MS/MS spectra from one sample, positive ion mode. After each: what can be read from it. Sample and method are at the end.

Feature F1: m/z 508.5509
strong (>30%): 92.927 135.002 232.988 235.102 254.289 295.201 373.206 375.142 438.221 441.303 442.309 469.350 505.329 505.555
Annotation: Best ion formula, uncertain: C34H70NO+. This scan alone may not settle the call. Observed at 11.4 min.

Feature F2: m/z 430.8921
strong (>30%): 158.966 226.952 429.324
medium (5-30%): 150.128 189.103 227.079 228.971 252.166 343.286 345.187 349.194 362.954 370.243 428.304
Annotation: Likely inorganic or metal-containing ion. This scan alone may not settle the call. Observed at 12.3 min.

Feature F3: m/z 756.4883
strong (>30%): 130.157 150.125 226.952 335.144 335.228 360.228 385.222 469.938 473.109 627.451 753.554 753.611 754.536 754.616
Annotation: Best ion formula, uncertain: C40H70NO12+. Observed at 12.3 min.

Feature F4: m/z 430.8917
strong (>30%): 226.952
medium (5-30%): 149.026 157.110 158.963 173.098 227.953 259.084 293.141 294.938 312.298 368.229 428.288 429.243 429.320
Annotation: Likely inorganic or metal-containing ion. This scan alone may not settle the call. Observed at 12.3 min.

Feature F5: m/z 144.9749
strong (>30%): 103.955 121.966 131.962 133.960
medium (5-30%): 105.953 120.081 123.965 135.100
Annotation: Likely inorganic or metal-containing ion. Observed at 12.4 min.

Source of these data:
Species: Cyanobacteria
MS platform: maXis
Preparation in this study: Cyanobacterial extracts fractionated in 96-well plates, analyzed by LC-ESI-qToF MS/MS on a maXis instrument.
Method: LC-ESI-qToF MS/MS, maXis
Data set: Cyanobacteria
Accession: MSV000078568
